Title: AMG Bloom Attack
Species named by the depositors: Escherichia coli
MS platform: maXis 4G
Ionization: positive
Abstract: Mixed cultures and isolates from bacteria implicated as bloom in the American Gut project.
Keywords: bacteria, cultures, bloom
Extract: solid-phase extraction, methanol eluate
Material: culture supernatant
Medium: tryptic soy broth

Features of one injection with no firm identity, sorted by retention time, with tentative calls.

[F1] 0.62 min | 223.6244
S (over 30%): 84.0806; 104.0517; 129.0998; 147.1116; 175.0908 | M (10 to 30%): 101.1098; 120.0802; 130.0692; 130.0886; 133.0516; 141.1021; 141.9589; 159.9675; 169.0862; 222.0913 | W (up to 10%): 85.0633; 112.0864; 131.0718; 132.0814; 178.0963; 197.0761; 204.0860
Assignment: No confident match or formula.

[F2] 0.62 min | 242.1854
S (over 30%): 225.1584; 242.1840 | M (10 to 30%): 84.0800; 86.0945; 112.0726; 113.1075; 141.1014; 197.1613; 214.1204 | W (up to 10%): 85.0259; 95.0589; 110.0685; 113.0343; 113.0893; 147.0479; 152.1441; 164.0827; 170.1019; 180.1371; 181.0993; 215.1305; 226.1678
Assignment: Mass differences fit NH3 to 225.1584. Best ion formula, uncertain: C12H24N3O2+. A better scan would help confirm this. Estimated probability 0.86.
Ranked candidates for C12H25N3O3 [M+H-H2O]+: H-Lys-Leu-OH, CC(C)CC(NC(=O)C(N)CCCCN)C(=O)O: 25%; none of these: 75%

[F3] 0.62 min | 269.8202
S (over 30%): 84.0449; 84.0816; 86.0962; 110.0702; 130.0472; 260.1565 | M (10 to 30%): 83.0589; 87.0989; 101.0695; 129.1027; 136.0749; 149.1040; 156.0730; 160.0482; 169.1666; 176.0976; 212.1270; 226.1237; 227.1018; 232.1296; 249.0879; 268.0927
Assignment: No annotation.

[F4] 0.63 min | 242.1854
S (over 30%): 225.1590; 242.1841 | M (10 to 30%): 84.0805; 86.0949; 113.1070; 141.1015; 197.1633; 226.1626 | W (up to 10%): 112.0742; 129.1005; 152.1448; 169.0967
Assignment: Mass differences fit NH3 to 225.1590, CH3NO to 197.1633. Main product ions: 225.1590 C12H21N2O2+, 84.0805 C5H10N+. Likely formula C12H23N3O2 ([M+H]+, ion C12H24N3O2+). Estimated probability 0.73.
Ranked candidates for C12H23N3O2 [M+H]+: 3-(4-aminobutyl)-6-(2-methylpropyl)piperazine-2,5-dione, CC(C)CC1NC(=O)C(CCCCN)NC1=O: 40%; 3-(4-aminobutyl)-6-[(2S)-butan-2-yl]piperazine-2,5-dione, CCC(C)C1NC(=O)C(CCCCN)NC1=O (in silico): 10%; none of these: 50%

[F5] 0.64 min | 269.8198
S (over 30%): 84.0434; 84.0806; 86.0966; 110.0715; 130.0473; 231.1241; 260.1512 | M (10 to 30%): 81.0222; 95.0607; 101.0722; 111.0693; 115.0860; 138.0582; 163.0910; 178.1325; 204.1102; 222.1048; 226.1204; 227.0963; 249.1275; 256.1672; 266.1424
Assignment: No confident match or formula.

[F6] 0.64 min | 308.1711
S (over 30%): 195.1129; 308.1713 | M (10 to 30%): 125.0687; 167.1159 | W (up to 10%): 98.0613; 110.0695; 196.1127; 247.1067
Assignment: Assigned ions: 247.1067 C13H15N2O3+, 195.1129 C10H15N2O2+, 110.0695 C5H8N3+, 98.0613 C5H8NO+. Likely formula C14H21N5O3 ([M+H]+, ion C14H22N5O3+). Estimated probability 0.79.

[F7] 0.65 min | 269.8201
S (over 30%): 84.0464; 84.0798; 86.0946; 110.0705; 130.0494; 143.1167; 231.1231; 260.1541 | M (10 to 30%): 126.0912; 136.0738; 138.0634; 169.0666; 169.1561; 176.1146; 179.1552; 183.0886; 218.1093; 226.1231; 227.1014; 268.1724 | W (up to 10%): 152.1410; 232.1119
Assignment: No confident match or formula.

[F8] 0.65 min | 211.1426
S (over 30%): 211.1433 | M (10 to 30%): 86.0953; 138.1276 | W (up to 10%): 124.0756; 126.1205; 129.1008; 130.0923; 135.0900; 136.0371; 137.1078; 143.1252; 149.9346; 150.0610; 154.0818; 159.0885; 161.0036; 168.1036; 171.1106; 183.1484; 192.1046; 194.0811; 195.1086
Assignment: Mass differences fit CO to 183.1484. Best ion formula, uncertain: C11H19N2O2+. A better scan would help confirm this.

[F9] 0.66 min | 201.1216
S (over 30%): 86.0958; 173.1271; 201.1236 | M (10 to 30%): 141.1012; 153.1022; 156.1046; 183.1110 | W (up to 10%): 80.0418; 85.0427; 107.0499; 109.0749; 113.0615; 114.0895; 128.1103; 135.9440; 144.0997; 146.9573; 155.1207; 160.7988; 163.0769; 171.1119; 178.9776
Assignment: Mass differences fit H2O to 183.1110, CO to 173.1271, CH2O to 171.1119, C2H4O2 to 141.1012. Likely formula C9H16N2O3 ([M+H]+, ion C9H17N2O3+). Class: Carboxylic acids and derivatives. A better scan would help confirm this. Estimated probability 0.89.
Ranked candidates for C9H16N2O3 [M+H]+: CC(C)CC1N=C(O)C(CO)N=C1O: 30%; Cyclo-(Ile-Ser), CCC(C)C1NC(=O)C(CO)NC1=O: 24%; none of these: 46%

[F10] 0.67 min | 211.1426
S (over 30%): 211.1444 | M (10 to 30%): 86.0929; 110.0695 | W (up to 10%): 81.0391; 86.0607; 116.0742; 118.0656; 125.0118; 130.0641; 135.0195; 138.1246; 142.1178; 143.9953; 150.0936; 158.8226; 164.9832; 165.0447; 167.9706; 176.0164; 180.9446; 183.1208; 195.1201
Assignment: Best ion formula, uncertain: C11H19N2O2+. A better scan would help confirm this.

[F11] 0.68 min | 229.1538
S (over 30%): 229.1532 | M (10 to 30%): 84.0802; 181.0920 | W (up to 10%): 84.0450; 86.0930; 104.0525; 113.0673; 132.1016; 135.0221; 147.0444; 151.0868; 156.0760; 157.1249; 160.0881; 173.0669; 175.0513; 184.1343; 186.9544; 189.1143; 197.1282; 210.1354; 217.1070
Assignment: Mass differences fit CH4O to 197.1282. Best ion formula, uncertain: C11H21N2O3+. A better scan would help confirm this.

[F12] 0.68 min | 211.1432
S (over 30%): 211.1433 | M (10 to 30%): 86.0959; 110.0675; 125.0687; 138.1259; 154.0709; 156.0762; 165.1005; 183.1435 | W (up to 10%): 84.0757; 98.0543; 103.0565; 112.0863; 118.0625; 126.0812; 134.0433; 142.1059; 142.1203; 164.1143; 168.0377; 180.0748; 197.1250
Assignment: Mass differences fit C2H6O to 165.1005. Fragment formulas: 165.1005 C9H13N2O+, 138.1259 C9H16N+, 86.0959 C5H12N+. Best ion formula, uncertain: C11H19N2O2+.

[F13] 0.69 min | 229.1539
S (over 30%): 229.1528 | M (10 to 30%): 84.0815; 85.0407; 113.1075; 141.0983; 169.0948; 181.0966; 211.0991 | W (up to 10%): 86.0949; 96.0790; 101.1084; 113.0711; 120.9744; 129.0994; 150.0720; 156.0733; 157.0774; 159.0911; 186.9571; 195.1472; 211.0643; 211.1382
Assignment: Composition C11H21N2O3+; not identified further. A better scan would help confirm this.

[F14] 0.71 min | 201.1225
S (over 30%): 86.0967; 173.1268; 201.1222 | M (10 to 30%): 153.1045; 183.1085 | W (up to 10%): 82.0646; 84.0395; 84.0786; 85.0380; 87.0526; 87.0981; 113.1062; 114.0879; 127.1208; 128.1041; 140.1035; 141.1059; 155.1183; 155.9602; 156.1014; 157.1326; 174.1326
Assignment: Mass differences fit CO to 173.1268, CH3NO to 156.1014. Likely formula C9H16N2O3 ([M+H]+, ion C9H17N2O3+). Class: Carboxylic acids and derivatives. A better scan would help confirm this. Estimated probability 0.77.
Ranked candidates for C9H16N2O3 [M+H]+: CC(C)CC1N=C(O)C(CO)N=C1O: 10%; none of these: 90%

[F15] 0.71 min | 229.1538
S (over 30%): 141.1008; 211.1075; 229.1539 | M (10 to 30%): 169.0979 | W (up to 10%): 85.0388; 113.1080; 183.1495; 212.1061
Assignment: Assigned ions: 169.0979 C8H13N2O2+, 141.1008 C7H13N2O+, 85.0388 C3H5N2O+. Likely formula C11H20N2O3 ([M+H]+, ion C11H21N2O3+).
